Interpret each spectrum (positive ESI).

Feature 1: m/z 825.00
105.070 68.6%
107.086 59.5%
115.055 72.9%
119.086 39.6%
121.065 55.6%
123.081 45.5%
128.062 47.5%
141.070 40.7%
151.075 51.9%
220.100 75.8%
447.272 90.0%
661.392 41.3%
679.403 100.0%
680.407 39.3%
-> Low-mass fragments fit 141.070 C11H9+, 123.081 C8H11O+, 121.065 C8H9O+, 119.086 C9H11+, 115.055 C9H7+, 107.086 C8H11+, 105.070 C8H9+. Elutes at 9.7 min.

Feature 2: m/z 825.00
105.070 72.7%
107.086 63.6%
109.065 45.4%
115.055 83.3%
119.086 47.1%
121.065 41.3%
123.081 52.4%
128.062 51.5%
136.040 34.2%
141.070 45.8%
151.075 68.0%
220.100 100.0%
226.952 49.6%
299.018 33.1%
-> Low-mass fragments fit 141.070 C11H9+, 123.081 C8H11O+, 121.065 C8H9O+, 119.086 C9H11+, 115.055 C9H7+, 109.065 C7H9O+, 107.086 C8H11+, 105.070 C8H9+. Elutes at 9.7 min.

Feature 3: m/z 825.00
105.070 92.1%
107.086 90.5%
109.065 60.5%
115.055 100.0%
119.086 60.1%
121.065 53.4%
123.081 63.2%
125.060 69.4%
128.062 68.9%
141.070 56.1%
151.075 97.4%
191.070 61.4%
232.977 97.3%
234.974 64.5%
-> Low-mass fragments fit 141.070 C11H9+, 125.060 C7H9O2+, 123.081 C8H11O+, 121.065 C8H9O+, 119.086 C9H11+, 115.055 C9H7+, 109.065 C7H9O+, 107.086 C8H11+, 105.070 C8H9+. Elutes at 9.7 min.

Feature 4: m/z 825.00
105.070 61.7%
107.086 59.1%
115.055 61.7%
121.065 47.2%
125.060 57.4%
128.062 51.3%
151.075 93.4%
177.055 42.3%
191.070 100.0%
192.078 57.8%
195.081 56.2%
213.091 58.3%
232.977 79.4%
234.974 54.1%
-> Low-mass fragments fit 125.060 C7H9O2+, 121.065 C8H9O+, 115.055 C9H7+, 107.086 C8H11+, 105.070 C8H9+. Elutes at 9.7 min.

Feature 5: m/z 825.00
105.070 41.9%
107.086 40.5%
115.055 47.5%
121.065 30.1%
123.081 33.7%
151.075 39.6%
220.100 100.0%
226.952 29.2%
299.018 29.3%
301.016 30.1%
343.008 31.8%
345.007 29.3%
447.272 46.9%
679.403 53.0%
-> Low-mass fragments fit 123.081 C8H11O+, 121.065 C8H9O+, 115.055 C9H7+, 107.086 C8H11+, 105.070 C8H9+. Elutes at 9.7 min.

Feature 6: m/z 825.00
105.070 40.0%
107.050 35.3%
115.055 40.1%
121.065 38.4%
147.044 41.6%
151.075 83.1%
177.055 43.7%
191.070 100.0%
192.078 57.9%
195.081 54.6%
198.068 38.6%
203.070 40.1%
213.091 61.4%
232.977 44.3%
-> Low-mass fragments fit 121.065 C8H9O+, 115.055 C9H7+, 107.050 C7H7O+, 105.070 C8H9+. Elutes at 9.7 min.

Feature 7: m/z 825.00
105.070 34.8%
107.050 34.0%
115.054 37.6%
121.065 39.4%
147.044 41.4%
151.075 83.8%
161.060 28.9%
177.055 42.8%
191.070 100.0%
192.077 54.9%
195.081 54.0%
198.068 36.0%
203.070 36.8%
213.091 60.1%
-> Low-mass fragments fit 121.065 C8H9O+, 115.054 C9H7+, 107.050 C7H7O+, 105.070 C8H9+. Elutes at 9.7 min.

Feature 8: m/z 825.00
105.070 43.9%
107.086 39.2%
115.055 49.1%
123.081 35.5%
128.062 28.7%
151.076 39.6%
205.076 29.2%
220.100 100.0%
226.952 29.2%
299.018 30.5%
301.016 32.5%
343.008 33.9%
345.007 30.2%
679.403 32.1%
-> Low-mass fragments fit 123.081 C8H11O+, 115.055 C9H7+, 107.086 C8H11+, 105.070 C8H9+. Elutes at 9.7 min.

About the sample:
Mass spectrometer: Q Exactive HF
Preparation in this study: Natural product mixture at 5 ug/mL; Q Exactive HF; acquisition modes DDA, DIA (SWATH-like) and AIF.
Method: all-ion fragmentation (AIF), Q Exactive HF
Material: mixture of natural product standards
Run type: standard
Dose: 5 ug/mL
Study: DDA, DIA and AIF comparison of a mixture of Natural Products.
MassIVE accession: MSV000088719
